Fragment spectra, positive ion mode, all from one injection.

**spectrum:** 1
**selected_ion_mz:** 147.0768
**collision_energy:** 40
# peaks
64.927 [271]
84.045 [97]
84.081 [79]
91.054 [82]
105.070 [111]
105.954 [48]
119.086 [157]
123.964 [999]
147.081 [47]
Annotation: Composition C5H11N2O3+; not identified further. Much of the strong signal is not assigned to this ion. The spectrum may be mixed. Eluted at 182 s.

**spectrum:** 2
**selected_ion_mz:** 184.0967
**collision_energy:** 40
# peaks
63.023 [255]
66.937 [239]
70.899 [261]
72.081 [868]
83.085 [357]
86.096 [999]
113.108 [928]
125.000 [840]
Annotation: C9H14NO3+; most likely C9H13NO3 as [M+H]+. No structure assigned. Eluted at 215 s.
Fragment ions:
86.096: C5H12N+ (C4H2O3 lost)
83.085: C6H11+
72.081: C4H10N+
63.023: C5H3+

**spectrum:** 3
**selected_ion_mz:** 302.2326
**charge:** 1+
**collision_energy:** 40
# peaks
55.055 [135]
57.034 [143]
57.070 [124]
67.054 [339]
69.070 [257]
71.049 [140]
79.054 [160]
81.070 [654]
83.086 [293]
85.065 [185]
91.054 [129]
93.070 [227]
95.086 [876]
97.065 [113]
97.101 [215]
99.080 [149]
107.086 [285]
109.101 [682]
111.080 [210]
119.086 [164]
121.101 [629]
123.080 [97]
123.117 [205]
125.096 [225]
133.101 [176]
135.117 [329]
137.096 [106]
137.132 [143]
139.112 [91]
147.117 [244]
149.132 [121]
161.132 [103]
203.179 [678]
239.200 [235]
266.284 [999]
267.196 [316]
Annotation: C16H32NO4+; most likely C16H28O4 as [M+NH4]+. No structure assigned. Eluted at 230 s.
Fragment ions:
267.196: C16H27O3+ (H2O + NH3 lost)
239.200: C15H27O2+ (CH5NO2 lost)
203.179: C15H23+ (CH9NO4 lost)
161.132: C12H17+
149.132: C11H17+
147.117: C11H15+
139.112: C9H15O+
137.132: C10H17+
137.096: C9H13O+
135.117: C10H15+
133.101: C10H13+
125.096: C8H13O+
123.117: C9H15+
123.080: C8H11O+
121.101: C9H13+
119.086: C9H11+
111.080: C7H11O+
109.101: C8H13+
107.086: C8H11+
99.080: C6H11O+
97.101: C7H13+
97.065: C6H9O+
95.086: C7H11+
93.070: C7H9+
91.054: C7H7+
85.065: C5H9O+
83.086: C6H11+
81.070: C6H9+
79.054: C6H7+
71.049: C4H7O+
69.070: C5H9+
67.054: C5H7+
57.070: C4H9+
57.034: C3H5O+
55.055: C4H7+

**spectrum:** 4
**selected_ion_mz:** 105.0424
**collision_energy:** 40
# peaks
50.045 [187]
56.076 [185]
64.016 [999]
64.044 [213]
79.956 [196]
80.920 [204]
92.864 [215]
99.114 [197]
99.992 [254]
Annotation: Tentative composition C4H6N2Na+. Much of the strong signal is not assigned to this ion. Eluted at 349 s.

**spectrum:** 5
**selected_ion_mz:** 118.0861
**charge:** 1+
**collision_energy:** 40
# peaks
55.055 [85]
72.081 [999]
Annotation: Composition C5H12NO2+; not identified further. Class: Carboxylic acids and derivatives. Eluted at 412 s.
Fragment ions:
72.081: C4H10N+ (CH2O2 lost)
55.055: C4H7+ (CH5NO2 lost)

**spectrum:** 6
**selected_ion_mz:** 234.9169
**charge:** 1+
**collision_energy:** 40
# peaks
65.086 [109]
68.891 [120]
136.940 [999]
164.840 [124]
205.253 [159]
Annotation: Likely inorganic or metal-containing ion. Eluted at 525 s.

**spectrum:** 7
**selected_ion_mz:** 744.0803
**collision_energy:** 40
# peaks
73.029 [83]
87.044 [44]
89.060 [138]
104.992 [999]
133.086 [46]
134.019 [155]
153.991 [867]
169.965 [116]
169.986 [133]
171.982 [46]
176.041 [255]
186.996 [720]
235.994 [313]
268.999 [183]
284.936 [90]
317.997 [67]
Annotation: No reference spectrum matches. No formula scored well. Small ions: 89.060 C4H9O2+, 73.029 C3H5O2+. Eluted at 586 s.

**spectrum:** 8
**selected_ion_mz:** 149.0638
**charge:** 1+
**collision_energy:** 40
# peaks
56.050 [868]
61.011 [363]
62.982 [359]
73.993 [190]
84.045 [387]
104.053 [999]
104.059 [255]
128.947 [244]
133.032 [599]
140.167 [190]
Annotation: Composition C5H10NO4+; not identified further. The selected precursor is its M+1 isotope peak. Eluted at 690 s.

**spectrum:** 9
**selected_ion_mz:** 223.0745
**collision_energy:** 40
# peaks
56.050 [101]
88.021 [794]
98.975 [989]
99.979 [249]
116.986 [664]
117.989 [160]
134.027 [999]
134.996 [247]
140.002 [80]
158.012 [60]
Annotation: Likely Cystathionine, NC(CCSCC(N)C(=O)O)C(=O)O (C7H14N2O4S, [M+H]+). Class: Carboxylic acids and derivatives. Eluted at 801 s.
Ranked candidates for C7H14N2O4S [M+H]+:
0.86 Cystathionine, NC(CCSCC(N)C(=O)O)C(=O)O
0.03 NC(C=O)CSC(O)CC(N)C(=O)O
0.11 other
Fragment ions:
140.002: C2H6NO4S+ (C5H9N lost)
134.027: C4H8NO2S+ (C3H7NO2 lost)
98.975: H3O4S+
88.021: C3H6NS+
56.050: C3H6N+

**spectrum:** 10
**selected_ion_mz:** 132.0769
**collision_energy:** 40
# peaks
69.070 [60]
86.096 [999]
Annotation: Composition C4H10N3O2+; not identified further. Much of the strong signal is not assigned to this ion. The spectrum may be mixed. Eluted at 930 s.

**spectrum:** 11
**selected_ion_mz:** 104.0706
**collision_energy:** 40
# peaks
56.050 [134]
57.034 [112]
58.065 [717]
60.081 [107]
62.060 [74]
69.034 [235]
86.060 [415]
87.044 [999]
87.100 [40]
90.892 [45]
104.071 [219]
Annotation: Likely gamma-Aminobutyric acid, NCCCC(=O)O (C4H9NO2, [M+H]+). Eluted at 949 s.
Ranked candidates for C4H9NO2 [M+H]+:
0.71 gamma-Aminobutyric acid, NCCCC(=O)O
0.29 other
Fragment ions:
104.071: precursor
87.044: C4H7O2+ (NH3 lost)
86.060: C4H8NO+ (H2O lost)
69.034: C4H5O+ (H2O + NH3 lost)
62.060: C2H8NO+ (C2H2O lost)
60.081: C3H10N+ (CO2 lost)
58.065: C3H8N+ (CH2O2 lost)
57.034: C3H5O+ (CH5NO lost)
56.050: C3H6N+ (CH4O2 lost)

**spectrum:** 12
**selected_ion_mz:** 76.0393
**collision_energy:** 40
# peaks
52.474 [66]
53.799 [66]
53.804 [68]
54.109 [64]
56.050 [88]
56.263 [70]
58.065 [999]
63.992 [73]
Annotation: Composition C2H6NO2+; not identified further. Much of the strong signal is not assigned to this ion. The spectrum may be mixed. Eluted at 1136 s.

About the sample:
Source: Mus musculus
Acquired on: Thermo Q Exactive Plus Orbitrap
Sample: dose: 20 ng/mL; genotype: wild type; treatment: IL-4; material: bone marrow-derived macrophages; time: 16 hours; chromatography: HILIC; XBridge Amide (100 x 4.6mm, 3.5um)
Data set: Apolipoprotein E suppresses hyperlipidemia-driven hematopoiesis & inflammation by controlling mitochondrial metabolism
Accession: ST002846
